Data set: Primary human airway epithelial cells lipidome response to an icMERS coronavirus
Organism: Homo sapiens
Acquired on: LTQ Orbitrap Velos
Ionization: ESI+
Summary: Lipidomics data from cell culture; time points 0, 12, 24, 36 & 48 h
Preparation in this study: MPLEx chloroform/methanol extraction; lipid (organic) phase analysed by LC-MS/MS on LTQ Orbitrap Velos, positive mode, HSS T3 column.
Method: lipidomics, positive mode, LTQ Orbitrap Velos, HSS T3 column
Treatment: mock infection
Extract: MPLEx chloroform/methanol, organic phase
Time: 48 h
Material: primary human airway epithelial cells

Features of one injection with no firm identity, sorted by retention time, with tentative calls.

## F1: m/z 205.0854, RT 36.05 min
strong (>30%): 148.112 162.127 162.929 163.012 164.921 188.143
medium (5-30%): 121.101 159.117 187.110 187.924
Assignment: Best ion formula, uncertain: C12H13O3+. This spectrum alone may not be enough to confirm it.

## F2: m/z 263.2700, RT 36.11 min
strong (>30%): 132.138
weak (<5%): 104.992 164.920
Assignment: Best ion formula, uncertain: C14H35N2O2+. Estimated probability 0.74.
Peaks: 132.138 = C7H18NO+

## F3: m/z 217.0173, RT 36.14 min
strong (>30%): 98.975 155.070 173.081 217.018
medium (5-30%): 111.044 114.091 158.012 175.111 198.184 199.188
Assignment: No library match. No formula scored well. Low-mass fragments fit 111.044 C6H7O2+.

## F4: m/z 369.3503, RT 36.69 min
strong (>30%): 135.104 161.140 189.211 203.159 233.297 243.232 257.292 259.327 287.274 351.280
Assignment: Composition C27H45+; not identified further. This scan alone may not settle the call. Some main peaks are unassigned, so the spectrum may be mixed.

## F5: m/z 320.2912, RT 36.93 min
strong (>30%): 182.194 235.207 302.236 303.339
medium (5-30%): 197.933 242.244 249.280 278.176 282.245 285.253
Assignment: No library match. No formula scored well. Neutral losses: C6H6 to 242.244.

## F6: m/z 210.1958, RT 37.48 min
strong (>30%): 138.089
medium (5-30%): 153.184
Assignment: Composition C12H24N3+; not identified further. This scan alone may not settle the call. Some main peaks are unassigned, so the spectrum may be mixed.

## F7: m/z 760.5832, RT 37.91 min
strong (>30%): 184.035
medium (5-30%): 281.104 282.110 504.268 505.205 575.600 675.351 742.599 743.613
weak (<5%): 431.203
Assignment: Best ion formula, uncertain: C42H83NO8P+. Likely class: Glycerophospholipids. Estimated probability 0.84.
Peaks: 184.035 = C8H8O5+•

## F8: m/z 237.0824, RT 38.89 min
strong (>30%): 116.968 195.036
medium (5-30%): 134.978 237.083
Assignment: Reads as calcium adduct ion (CaC8H21O3S+). Estimated probability 0.93.

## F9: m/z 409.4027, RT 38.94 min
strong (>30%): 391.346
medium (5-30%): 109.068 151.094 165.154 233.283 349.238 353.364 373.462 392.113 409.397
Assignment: Composition C27H53O2+; not identified further. This scan alone may not settle the call. Some main peaks are unassigned, so the spectrum may be mixed.

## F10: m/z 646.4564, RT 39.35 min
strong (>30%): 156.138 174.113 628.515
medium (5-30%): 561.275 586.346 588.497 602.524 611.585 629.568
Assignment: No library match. No formula scored well. Low-mass fragments fit 174.113 C8H16NO3+, 156.138 C9H18NO+.

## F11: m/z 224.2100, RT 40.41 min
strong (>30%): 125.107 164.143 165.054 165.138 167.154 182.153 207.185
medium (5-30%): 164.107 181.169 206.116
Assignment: Best ion formula, uncertain: C13H26N3+. This spectrum alone may not be enough to confirm it. Estimated probability 0.77.
Peaks: 125.107 = C7H13N2+; 164.143 = C11H18N+; 165.138 = C10H17N2+; 167.154 = C10H19N2+; 181.169 = C11H21N2+; 207.185 = C13H23N2+

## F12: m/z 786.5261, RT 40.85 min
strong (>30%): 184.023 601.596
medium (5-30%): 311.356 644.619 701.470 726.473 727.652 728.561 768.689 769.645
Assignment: Best ion formula, uncertain: C42H77NO10P+. This scan alone may not settle the call.

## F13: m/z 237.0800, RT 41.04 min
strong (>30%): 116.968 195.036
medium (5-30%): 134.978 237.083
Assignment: Reads as calcium adduct ion (CaC8H21O3S+). Estimated probability 0.93.

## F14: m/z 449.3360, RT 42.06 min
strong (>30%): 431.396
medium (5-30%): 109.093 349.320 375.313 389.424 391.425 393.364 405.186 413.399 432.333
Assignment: Best ion formula, uncertain: C26H45N2O4+. This scan alone may not settle the call. Some main peaks are unassigned, so the spectrum may be mixed.

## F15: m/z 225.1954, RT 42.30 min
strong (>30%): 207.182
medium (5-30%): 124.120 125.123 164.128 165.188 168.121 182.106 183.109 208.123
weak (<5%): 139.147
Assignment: Composition C13H25N2O+; not identified further. This scan alone may not settle the call.

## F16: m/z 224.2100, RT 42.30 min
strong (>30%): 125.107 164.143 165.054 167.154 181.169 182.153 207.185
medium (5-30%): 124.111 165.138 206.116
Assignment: Best ion formula, uncertain: C13H26N3+. This spectrum alone may not be enough to confirm it. Estimated probability 0.78.
Peaks: 124.111 = C8H14N+; 125.107 = C7H13N2+; 164.143 = C11H18N+; 165.138 = C10H17N2+; 167.154 = C10H19N2+; 181.169 = C11H21N2+; 207.185 = C13H23N2+

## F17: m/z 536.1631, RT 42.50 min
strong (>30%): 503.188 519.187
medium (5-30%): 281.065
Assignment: Likely siloxane background ion. This scan alone may not settle the call. Estimated probability 0.93.

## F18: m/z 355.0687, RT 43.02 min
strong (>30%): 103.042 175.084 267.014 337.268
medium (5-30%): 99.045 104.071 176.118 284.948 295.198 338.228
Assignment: Likely siloxane background ion. This scan alone may not settle the call. Estimated probability 0.93.

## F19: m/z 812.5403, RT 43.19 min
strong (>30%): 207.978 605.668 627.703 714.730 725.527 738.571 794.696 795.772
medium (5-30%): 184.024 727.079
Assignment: Best ion formula, uncertain: C44H79NO10P+. Some main peaks are unassigned, so the spectrum may be mixed.

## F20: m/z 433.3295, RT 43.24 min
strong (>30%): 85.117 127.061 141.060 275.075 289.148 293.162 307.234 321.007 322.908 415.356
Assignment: Best ion formula, uncertain: C27H45O4+. Some main peaks are unassigned, so the spectrum may be mixed.

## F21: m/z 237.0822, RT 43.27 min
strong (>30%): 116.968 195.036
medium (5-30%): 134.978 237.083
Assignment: Reads as calcium adduct ion (CaC8H21O3S+). Estimated probability 0.93.

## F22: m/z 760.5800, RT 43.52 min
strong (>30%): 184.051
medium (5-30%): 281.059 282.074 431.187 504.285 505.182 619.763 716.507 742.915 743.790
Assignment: Tentatively the lipid PC 34:1 (C42H82NO8P, [M+H]+). Estimated probability 0.58.

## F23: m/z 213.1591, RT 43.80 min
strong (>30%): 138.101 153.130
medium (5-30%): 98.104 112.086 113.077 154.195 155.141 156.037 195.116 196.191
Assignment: Composition C11H21N2O2+; not identified further. This scan alone may not settle the call. Some main peaks are unassigned, so the spectrum may be mixed.

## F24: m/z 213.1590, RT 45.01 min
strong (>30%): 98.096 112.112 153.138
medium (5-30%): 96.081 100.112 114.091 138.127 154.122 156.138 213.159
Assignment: Likely formula C11H20N2O2 ([M+H]+, ion C11H21N2O2+). Estimated probability 0.90.
Peaks: 96.081 = C6H10N+; 98.096 = C6H12N+; 100.112 = C6H14N+; 112.112 = C7H14N+; 114.091 = C6H12NO+; 138.127 = C9H16N+; 153.138 = C9H17N2+; 154.122 = C9H16NO+; 156.138 = C9H18NO+; 213.159 = precursor

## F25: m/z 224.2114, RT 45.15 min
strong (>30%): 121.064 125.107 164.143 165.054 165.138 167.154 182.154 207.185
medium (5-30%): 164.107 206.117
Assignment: Best ion formula, uncertain: C13H26N3+. This spectrum alone may not be enough to confirm it. Estimated probability 0.79.
Peaks: 125.107 = C7H13N2+; 164.143 = C11H18N+; 165.138 = C10H17N2+; 167.154 = C10H19N2+; 207.185 = C13H23N2+

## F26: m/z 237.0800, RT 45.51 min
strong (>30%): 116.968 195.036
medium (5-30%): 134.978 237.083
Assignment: Reads as calcium adduct ion (CaC8H21O3S+). Estimated probability 0.93.

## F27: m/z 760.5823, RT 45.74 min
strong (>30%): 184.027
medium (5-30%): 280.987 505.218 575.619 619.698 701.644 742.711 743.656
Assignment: Best ion formula, uncertain: C42H83NO8P+. Estimated probability 0.88.
Peaks: 184.027 = C8H9O3P+•

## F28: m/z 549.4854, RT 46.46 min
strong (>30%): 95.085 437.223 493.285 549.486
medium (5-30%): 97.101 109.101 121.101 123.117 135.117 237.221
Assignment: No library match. No formula scored well. Low-mass fragments fit 135.117 C10H15+, 123.117 C9H15+, 121.101 C9H13+, 109.101 C8H13+, 97.101 C7H13+, 95.085 C7H11+.

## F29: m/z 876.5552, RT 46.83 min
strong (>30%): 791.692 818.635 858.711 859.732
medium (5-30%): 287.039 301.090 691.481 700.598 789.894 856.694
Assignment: Best ion formula, uncertain: C45H83NO13P+. Some main peaks are unassigned, so the spectrum may be mixed.

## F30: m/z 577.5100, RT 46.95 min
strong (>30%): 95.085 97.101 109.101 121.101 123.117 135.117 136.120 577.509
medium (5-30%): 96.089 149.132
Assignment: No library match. No formula scored well. Low-mass fragments fit 149.132 C11H17+, 135.117 C10H15+, 123.117 C9H15+, 121.101 C9H13+, 109.101 C8H13+, 97.101 C7H13+, 95.085 C7H11+.

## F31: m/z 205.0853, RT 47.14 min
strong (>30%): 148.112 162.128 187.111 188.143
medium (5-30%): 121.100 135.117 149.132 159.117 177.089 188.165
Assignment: Best ion formula, uncertain: C12H13O3+. This spectrum alone may not be enough to confirm it.

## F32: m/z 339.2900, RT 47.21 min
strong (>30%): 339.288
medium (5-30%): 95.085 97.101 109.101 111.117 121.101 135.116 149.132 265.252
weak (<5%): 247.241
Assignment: Likely formula C21H40O4 ([M+H-H2O]+, ion C21H39O3+). Estimated probability 0.84.
Peaks: 95.085 = C7H11+; 97.101 = C7H13+; 109.101 = C8H13+; 111.117 = C8H15+; 121.101 = C9H13+; 135.116 = C10H15+; 149.132 = C11H17+; 247.241 = C18H31+; 265.252 = C18H33O+; 339.288 = precursor

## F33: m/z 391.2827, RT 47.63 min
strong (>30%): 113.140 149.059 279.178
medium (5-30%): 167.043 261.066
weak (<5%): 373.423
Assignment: Best ion formula, uncertain: C24H39O4+. Some main peaks are unassigned, so the spectrum may be mixed.

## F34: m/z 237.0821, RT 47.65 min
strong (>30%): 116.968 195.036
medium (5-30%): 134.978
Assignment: Reads as calcium adduct ion (CaC8H21O3S+). Estimated probability 0.93.
